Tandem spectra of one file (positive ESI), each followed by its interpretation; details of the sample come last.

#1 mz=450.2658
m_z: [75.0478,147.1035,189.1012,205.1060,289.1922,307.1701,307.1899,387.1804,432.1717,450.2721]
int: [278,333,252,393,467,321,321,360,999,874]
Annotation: Unknown. Retention time: 12.9 min.

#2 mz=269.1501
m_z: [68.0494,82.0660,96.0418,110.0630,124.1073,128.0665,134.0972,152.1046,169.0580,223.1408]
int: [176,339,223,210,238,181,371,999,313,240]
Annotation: By mass alone: 134.0972 C9H12N+, 82.0660 C5H8N+, 68.0494 C4H6N+. Retention time: 12.9 min.

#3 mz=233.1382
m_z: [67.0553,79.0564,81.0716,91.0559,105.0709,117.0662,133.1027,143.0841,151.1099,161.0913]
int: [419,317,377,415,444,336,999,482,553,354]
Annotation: Best ion formula, uncertain: C11H21O5+. The call may need more than this one scan. Much of the strong signal is not assigned to this ion. Retention time: 12.9 min.

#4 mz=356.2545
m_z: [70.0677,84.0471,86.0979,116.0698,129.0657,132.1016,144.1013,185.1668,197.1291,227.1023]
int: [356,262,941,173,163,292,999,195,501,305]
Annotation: By mass alone: 129.0657 C5H9N2O2+, 116.0698 C5H10NO2+. Retention time: 13.0 min.

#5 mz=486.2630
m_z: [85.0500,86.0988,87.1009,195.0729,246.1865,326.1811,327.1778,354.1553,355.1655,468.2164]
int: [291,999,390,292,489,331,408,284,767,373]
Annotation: Best ion formula, uncertain: C22H37N4O8+. Likely class: Polypeptides. The selected precursor is its M+1 isotope peak. Estimated probability 0.89. Retention time: 12.9 min.

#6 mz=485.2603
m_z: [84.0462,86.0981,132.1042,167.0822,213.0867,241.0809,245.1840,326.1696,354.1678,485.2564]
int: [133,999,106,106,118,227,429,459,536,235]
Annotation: Composition C22H37N4O8+; not identified further. Retention time: 12.9 min.

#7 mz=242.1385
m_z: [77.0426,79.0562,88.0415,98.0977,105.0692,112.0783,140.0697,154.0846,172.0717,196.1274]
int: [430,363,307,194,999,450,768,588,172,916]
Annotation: By mass alone: 98.0977 C6H12N+. Retention time: 12.9 min.

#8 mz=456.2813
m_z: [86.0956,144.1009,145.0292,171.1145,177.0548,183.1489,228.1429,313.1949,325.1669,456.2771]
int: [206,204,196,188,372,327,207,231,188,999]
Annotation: By mass alone: 86.0956 C5H12N+. Commonly read as 86.0956 (leucine or isoleucine immonium), though other structures fit. Retention time: 12.9 min.

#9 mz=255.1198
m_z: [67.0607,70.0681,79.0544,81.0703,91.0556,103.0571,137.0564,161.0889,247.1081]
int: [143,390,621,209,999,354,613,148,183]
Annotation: By mass alone: 91.0556 C7H7+, 81.0703 C6H9+, 79.0544 C6H7+. Commonly read as 91.0556 (benzyl or tropylium), though other structures fit. Retention time: 12.9 min.

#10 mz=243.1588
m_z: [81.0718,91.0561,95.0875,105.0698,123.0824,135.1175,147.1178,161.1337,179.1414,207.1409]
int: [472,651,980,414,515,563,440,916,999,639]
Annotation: By mass alone: 135.1175 C10H15+. Retention time: 12.9 min.

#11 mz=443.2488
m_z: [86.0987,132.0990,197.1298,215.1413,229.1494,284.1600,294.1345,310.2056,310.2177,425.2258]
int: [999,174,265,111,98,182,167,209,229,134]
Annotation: Best ion formula, uncertain: C20H35N4O7+. A better scan would help confirm this. Retention time: 12.9 min.

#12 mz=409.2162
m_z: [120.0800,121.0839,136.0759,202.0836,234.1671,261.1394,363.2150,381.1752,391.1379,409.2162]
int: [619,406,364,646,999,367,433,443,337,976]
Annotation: Likely formula C20H29N3O6 ([M+H]+, ion C20H30N3O6+). The selected precursor is its M+1 isotope peak. Estimated probability 0.73. Retention time: 12.9 min.

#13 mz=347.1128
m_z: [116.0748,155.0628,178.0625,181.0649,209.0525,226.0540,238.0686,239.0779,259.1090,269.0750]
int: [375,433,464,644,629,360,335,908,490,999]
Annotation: Not annotated. Retention time: 12.9 min.

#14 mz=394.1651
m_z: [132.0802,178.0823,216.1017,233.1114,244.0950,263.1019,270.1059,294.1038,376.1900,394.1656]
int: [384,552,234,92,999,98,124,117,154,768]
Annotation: Not annotated. Retention time: 13.0 min.

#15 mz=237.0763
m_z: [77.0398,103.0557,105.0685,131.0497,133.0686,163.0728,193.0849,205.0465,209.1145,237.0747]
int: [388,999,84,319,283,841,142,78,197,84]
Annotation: Best ion formula, uncertain: C12H13O5+. Much of the strong signal is not assigned to this ion. Retention time: 12.9 min.

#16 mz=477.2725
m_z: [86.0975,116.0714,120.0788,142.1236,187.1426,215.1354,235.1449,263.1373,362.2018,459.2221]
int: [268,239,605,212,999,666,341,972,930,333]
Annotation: Likely formula C24H36N4O6 ([M+H]+, ion C24H37N4O6+). Likely class: Polypeptides. Estimated probability 0.94. Retention time: 13.0 min.
Fragment ions: m/z 86.0975 C5H12N+; m/z 116.0714 C5H10NO2+; m/z 142.1236 C8H16NO+; m/z 235.1449 C13H19N2O2+; m/z 362.2018 C23H26N2O2+•
Candidates for C24H36N4O6 [M+H]+, with the chance of each: 0.11 CCC(C)C(NC(=O)C(N)C(C)O)C(=O)NC(Cc1ccccc1)C(=O)N1CCCC1C(=O)O (in silico); 0.06 CC(C)CC(NC(=O)C(N)C(C)O)C(=O)NC(Cc1ccccc1)C(=O)N1CCCC1C(=O)O (in silico); 0.83 none of these

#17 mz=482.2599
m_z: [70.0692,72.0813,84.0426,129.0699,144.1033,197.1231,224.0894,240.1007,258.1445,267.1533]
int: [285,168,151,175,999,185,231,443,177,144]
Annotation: By mass alone: 144.1033 C7H14NO2+, 129.0699 C10H9+, 72.0813 C4H10N+. Retention time: 12.8 min.

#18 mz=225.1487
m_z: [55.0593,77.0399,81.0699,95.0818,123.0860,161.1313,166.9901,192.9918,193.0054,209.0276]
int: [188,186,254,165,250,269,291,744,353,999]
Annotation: Best ion formula, uncertain: C13H21O3+. Much of the strong signal is not assigned to this ion. Retention time: 12.9 min.

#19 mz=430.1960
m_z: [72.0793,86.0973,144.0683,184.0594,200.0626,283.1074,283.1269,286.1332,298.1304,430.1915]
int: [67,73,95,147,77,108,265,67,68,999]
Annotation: By mass alone: 86.0973 C5H12N+. Commonly read as 86.0973 (leucine or isoleucine immonium), though other structures fit. Retention time: 12.8 min.

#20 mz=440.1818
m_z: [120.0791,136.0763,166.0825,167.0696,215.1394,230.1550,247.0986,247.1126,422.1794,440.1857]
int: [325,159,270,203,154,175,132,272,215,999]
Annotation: Not annotated. Retention time: 12.8 min.

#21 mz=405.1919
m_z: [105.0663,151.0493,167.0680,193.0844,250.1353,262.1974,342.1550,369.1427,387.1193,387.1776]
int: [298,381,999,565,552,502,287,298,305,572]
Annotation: Best ion formula, uncertain: C22H29O7+. A better scan would help confirm this. Retention time: 12.9 min.

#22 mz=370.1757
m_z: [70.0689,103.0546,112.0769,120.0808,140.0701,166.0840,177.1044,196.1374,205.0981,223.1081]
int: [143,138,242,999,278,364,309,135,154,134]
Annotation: [M+H]+ of C20H23N3O4; probably Phe-Gly-Phe, NC(Cc1ccccc1)C(=O)NCC(=O)NC(Cc1ccccc1)C(=O)O or a near isomer. Estimated probability 0.71. Retention time: 13.0 min.
Fragment ions: m/z 103.0546 C8H7+; m/z 112.0769 C6H10NO+; m/z 120.0808 C8H10N+; m/z 140.0701 C7H10NO2+; m/z 205.0981 C11H13N2O2+ (C9H11NO2 lost); m/z 223.1081 C11H15N2O3+ (C9H9NO lost)
Candidates for C20H23N3O4 [M+H]+, with the chance of each: 0.71 Phe-Gly-Phe, NC(Cc1ccccc1)C(=O)NCC(=O)NC(Cc1ccccc1)C(=O)O; 0.29 none of these

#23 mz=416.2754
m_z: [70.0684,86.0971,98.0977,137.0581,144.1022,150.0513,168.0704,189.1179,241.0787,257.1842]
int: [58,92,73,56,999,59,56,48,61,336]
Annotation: Best ion formula, uncertain: C20H38N3O6+. Estimated probability 0.69. Retention time: 13.0 min.
Fragment ions: m/z 86.0971 C5H12N+; m/z 98.0977 C6H12N+; m/z 144.1022 C7H14NO2+; m/z 150.0513 C3H8N3O4+

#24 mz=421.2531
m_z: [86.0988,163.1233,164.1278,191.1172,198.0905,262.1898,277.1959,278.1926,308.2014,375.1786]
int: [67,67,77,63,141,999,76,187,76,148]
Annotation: By mass alone: 164.1278 C7H18NO3+, 163.1233 C10H15N2+. Retention time: 12.8 min.

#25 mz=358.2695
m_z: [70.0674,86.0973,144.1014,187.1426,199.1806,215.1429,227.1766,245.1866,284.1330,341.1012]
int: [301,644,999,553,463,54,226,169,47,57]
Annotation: Best ion formula, uncertain: C18H36N3O4+. Estimated probability 0.65. Retention time: 13.0 min.
Fragment ions: m/z 86.0973 C5H12N+; m/z 144.1014 C7H14NO2+; m/z 199.1806 C11H23N2O+ (C7H13NO3 lost); m/z 215.1429 C15H19O+ (C3H17N3O3 lost); m/z 227.1766 C12H23N2O2+ (C6H13NO2 lost); m/z 245.1866 C12H25N2O3+ (C6H11NO lost)

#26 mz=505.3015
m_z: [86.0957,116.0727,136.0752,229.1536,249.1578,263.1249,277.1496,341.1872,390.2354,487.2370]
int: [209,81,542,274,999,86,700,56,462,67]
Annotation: Likely formula C26H40N4O6 ([M+H]+, ion C26H41N4O6+). Estimated probability 0.87. Retention time: 12.9 min.
Fragment ions: m/z 86.0957 C5H12N+; m/z 136.0752 C8H10NO+; m/z 229.1536 C11H21N2O3+; m/z 263.1249 C10H19N2O6+; m/z 277.1496 C10H21N4O5+; m/z 341.1872 C20H25N2O3+ (C6H16N2O3 lost)

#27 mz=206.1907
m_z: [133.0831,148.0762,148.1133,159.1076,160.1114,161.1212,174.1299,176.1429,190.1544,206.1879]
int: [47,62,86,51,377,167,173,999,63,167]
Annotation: Best ion formula, uncertain: C14H24N+. Likely class: Pyridines and derivatives. Estimated probability 0.73. Retention time: 12.9 min.
Fragment ions: m/z 148.1133 C10H14N+ (C4H10 lost); m/z 176.1429 C12H18N+ (C2H6 lost)
Candidates for C14H23N [M+H]+, with the chance of each: 0.15 2,6-ditert-butyl-4-methylpyridine, Cc1cc(C(C)(C)C)nc(C(C)(C)C)c1; 0.85 none of these

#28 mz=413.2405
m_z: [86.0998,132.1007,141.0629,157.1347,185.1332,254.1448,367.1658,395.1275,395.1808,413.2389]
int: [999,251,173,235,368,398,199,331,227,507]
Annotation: By mass alone: 157.1347 C8H17N2O+. Retention time: 13.0 min.

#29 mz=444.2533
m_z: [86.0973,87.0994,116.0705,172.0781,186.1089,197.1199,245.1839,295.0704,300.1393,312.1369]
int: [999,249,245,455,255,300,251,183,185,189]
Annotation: By mass alone: 116.0705 C5H10NO2+, 86.0973 C5H12N+. Commonly read as 86.0973 (leucine or isoleucine immonium), though other structures fit. Retention time: 12.8 min.

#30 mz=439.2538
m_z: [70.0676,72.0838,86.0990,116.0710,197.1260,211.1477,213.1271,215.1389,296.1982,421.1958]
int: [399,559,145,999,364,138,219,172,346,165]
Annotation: Likely formula C21H34N4O6 ([M+H]+, ion C21H35N4O6+). Estimated probability 0.83. Retention time: 12.9 min.
Fragment ions: m/z 116.0710 C5H10NO2+; m/z 197.1260 C5H17N4O4+; m/z 211.1477 C16H19+; m/z 213.1271 C15H17O+; m/z 215.1389 C10H19N2O3+; m/z 296.1982 C15H26N3O3+ (C6H9NO3 lost)

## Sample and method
Source given for the study: vinegar
MS platform: Agilent 5977B,  TripleTOF5600
Material: commercial vinegar
Dataset: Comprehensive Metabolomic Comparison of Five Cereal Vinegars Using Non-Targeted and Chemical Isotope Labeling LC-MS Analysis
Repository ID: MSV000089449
